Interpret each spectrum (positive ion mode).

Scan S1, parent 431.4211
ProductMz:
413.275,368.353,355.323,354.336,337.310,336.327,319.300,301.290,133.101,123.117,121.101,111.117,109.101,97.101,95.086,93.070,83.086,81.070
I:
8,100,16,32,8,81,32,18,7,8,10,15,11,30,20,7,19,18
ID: Tentative composition C25H55N2O3+. (p = 0.70). Retention time: 662 s.
Fragment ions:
- 81.070: C6H9+
- 83.086: C6H11+
- 93.070: C7H9+
- 95.086: C7H11+
- 97.101: C7H13+
- 109.101: C8H13+
- 111.117: C8H15+
- 121.101: C9H13+
- 123.117: C9H15+
- 133.101: C10H13+
- 336.327: C22H42NO+ loss of C3H13NO2
- 354.336: C22H44NO2+ loss of C3H11NO
- 368.353: C23H46NO2+ loss of C2H9NO

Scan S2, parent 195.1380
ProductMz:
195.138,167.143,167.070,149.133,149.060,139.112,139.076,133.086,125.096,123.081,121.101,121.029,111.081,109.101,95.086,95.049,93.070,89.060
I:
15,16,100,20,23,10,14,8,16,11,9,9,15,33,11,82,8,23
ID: C12H19O2+; most likely C12H18O2 as [M+H]+. No structure assigned. (p = 0.80). Retention time: 595 s.
Fragment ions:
- 93.070: C7H9+
- 95.049: C6H7O+
- 95.086: C7H11+
- 109.101: C8H13+ loss of C4H6O2
- 111.081: C7H11O+ loss of C5H8O
- 121.101: C9H13+ loss of C3H6O2
- 123.081: C8H11O+ loss of C4H8O
- 125.096: C8H13O+ loss of C4H6O
- 139.076: C8H11O2+ loss of C4H8
- 139.112: C9H15O+ loss of C3H4O
- 149.133: C11H17+ loss of CH2O2
- 167.143: C11H19O+ loss of CO
- 195.138: precursor

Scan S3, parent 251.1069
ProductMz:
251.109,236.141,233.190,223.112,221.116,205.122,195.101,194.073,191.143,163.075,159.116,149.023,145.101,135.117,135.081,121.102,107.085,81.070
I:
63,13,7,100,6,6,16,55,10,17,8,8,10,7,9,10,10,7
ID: Tentative composition C17H15O2+. (p = 0.81). Retention time: 615 s.
Fragment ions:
- 81.070: C6H9+
- 135.081: C9H11O+
- 163.075: C10H11O2+ loss of C7H4
- 223.112: C16H15O+ loss of CO
- 251.109: precursor

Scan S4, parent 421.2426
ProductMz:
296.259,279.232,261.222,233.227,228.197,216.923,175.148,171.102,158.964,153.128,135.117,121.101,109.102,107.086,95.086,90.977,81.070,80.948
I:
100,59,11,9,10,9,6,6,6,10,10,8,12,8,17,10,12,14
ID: Low-mass fragments fit 135.117 C10H15+, 121.101 C9H13+, 109.102 C8H13+, 107.086 C8H11+, 95.086 C7H11+, 81.070 C6H9+. Retention time: 637 s.

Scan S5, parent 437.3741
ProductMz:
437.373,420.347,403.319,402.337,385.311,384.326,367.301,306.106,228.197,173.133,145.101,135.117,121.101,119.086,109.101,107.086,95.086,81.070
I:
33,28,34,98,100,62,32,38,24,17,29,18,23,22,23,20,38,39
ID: Candidate ion formulas, none certain: C26H49N2O3+ (score 0.92, explains 75%). Top candidate: [M+H]+ of C26H48N2O3. Under C26H49N2O3+: fragments: 420.347 C26H46NO3+, 402.337 C26H44NO2+, 384.326 C26H42NO+, 228.197 C13H26NO2+, 173.133 C13H17+, 145.101 C11H13+, 135.117 C10H15+, 121.101 C9H13+, 119.086 C9H11+, 109.101 C8H13+, 107.086 C8H11+, 95.086 C7H11+, 81.070 C6H9+. Losses from the precursor: NH3 to 420.347, H2O + NH3 to 402.337. Retention time: 618 s.

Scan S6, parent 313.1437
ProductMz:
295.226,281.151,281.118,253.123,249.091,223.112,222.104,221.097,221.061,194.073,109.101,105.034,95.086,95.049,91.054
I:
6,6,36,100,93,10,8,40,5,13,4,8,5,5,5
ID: C19H21O4+; most likely C19H20O4 as [M+H]+. No structure assigned. (p = 0.83). Retention time: 605 s.
Fragment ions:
- 91.054: C7H7+
- 95.049: C6H7O+
- 95.086: C7H11+
- 105.034: C7H5O+
- 109.101: C8H13+
- 221.097: C16H13O+ loss of C3H8O3
- 223.112: C16H15O+ loss of C3H6O3
- 249.091: C17H13O2+ loss of C2H8O2
- 253.123: C17H17O2+ loss of C2H4O2
- 281.118: C18H17O3+ loss of CH4O

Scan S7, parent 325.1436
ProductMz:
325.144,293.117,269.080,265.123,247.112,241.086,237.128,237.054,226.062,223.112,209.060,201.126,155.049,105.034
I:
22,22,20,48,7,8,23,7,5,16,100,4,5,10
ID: Tentative composition C20H21O4+. (p = 0.87). Retention time: 598 s.
Fragment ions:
- 105.034: C7H5O+
- 155.049: C11H7O+
- 201.126: C14H17O+
- 209.060: C14H9O2+
- 223.112: C16H15O+
- 237.054: C15H9O3+ loss of C5H12O
- 237.128: C17H17O+ loss of C3H4O3
- 241.086: C15H13O3+ loss of C5H8O
- 247.112: C18H15O+ loss of C2H6O3
- 265.123: C18H17O2+ loss of C2H4O2
- 269.080: C16H13O4+ loss of C4H8
- 293.117: C19H17O3+ loss of CH4O
- 325.144: precursor

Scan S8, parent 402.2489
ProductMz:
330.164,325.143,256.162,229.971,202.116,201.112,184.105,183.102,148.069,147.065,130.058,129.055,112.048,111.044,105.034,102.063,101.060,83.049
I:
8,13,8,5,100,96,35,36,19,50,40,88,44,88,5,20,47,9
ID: Tentative composition C20H36NO7+. (p = 0.56). Retention time: 593 s.
Fragment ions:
- 83.049: C5H7O+
- 101.060: C5H9O2+
- 105.034: C7H5O+
- 111.044: C6H7O2+
- 129.055: C6H9O3+
- 147.065: C6H11O4+
- 183.102: C10H15O3+
- 201.112: C10H17O4+

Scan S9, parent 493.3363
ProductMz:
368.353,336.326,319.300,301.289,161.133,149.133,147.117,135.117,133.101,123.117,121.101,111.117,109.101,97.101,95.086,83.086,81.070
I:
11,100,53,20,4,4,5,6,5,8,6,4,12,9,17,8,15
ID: Low-mass fragments fit 135.117 C10H15+, 123.117 C9H15+, 121.101 C9H13+, 109.101 C8H13+, 97.101 C7H13+, 95.086 C7H11+, 83.086 C6H11+, 81.070 C6H9+. Retention time: 712 s.

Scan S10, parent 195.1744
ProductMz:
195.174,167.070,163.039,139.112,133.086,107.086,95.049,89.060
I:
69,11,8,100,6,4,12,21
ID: C13H23O+; most likely C13H22O as [M+H]+. No structure assigned. (p = 0.85). Retention time: 619 s.
Fragment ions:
- 95.049: C6H7O+
- 107.086: C8H11+ loss of C5H12O
- 139.112: C9H15O+ loss of C4H8
- 195.174: precursor

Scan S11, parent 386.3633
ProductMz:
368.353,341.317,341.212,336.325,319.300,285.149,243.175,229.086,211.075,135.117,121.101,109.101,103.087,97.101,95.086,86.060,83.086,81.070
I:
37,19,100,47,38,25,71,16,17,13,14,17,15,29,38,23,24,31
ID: Ion formula C23H48NO3+; adduct and structure open. (p = 0.91). Retention time: 660 s.
Fragment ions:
- 81.070: C6H9+
- 83.086: C6H11+
- 86.060: C4H8NO+
- 95.086: C7H11+
- 97.101: C7H13+
- 109.101: C8H13+
- 121.101: C9H13+
- 135.117: C10H15+
- 319.300: C22H39O+ loss of CH9NO2
- 336.325: C22H42NO+ loss of CH6O2
- 368.353: C23H46NO2+ loss of H2O

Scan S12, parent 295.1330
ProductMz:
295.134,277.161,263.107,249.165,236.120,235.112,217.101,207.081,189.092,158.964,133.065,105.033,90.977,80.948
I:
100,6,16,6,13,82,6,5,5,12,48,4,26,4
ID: C19H19O3+; most likely C19H18O3 as [M+H]+. No structure assigned. (p = 0.76). Retention time: 634 s.
Fragment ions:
- 105.033: C7H5O+
- 133.065: C9H9O+
- 189.092: C12H13O2+
- 207.081: C15H11O+ loss of C4H8O2
- 217.101: C17H13+ loss of C2H6O3
- 235.112: C17H15O+ loss of C2H4O2
- 263.107: C18H15O2+ loss of CH4O
- 295.134: precursor

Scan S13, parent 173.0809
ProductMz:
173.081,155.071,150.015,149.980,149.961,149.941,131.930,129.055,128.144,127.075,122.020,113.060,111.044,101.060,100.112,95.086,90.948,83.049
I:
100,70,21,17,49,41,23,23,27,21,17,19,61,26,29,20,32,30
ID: Losses from the precursor: H2O to 155.071, CH2O2 to 127.075, C2H4O2 to 113.060. Low-mass fragments fit 95.086 C7H11+. Retention time: 896 s.

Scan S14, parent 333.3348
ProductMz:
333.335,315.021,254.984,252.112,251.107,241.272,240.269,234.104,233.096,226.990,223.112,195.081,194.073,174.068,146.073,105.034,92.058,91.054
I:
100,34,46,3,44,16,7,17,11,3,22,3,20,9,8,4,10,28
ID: Tentative composition C23H42N+. What was isolated is the M+1 isotope of that ion. Retention time: 611 s.

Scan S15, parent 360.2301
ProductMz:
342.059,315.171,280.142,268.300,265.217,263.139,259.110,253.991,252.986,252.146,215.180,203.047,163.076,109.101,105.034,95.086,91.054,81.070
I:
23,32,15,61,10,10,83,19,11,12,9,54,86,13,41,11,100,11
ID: Losses from the precursor: C2H7N to 315.171. Low-mass fragments fit 109.101 C8H13+, 95.086 C7H11+, 91.054 C7H7+, 81.070 C6H9+. Retention time: 633 s.

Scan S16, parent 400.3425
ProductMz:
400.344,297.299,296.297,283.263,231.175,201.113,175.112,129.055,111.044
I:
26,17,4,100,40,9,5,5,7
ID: Tentative composition C23H46NO4+. (p = 0.68). Retention time: 612 s.
Fragment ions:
- 111.044: C6H7O2+
- 129.055: C6H9O3+
- 175.112: C12H15O+
- 201.113: C10H17O4+
- 283.263: C18H35O2+
- 296.297: C19H38NO+
- 400.344: precursor

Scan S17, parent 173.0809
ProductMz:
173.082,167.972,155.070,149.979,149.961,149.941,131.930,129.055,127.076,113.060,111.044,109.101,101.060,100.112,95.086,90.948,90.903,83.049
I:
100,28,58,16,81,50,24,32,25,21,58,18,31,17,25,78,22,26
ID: Tentative composition C8H13O4+. May be an in-source fragment. Retention time: 848 s.

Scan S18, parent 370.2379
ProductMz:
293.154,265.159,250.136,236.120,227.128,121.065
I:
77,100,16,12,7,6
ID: Tentative composition C23H32NO3+. (p = 0.68). Retention time: 647 s.
Fragment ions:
- 121.065: C8H9O+
- 265.159: C19H21O+
- 293.154: C20H21O2+ loss of C3H11NO

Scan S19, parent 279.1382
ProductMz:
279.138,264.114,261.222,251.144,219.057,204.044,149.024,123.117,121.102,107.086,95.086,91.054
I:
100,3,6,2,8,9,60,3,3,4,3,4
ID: Candidate ion formulas, none certain: C11H23N2O4S+ (score 0.15, explains 80%). Low-mass fragments fit 107.086 C8H11+, 95.086 C7H11+, 91.054 C7H7+. Retention time: 645 s.

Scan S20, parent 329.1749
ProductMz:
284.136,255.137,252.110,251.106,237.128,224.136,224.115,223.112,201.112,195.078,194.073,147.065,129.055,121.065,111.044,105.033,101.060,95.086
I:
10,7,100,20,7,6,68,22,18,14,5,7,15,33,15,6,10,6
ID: Tentative composition C20H25O4+. Some main peaks are unassigned, so the spectrum may be mixed. Retention time: 613 s.

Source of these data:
Source given for the study: environmental samples
MS platform: Q Exactive
Study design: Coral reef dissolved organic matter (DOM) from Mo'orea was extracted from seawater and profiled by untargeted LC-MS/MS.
Material: seawater DOM (PPL extract)
Setting: coral reef, Mo'orea
Method: Q Exactive LC-MS/MS, PPL extract
Study: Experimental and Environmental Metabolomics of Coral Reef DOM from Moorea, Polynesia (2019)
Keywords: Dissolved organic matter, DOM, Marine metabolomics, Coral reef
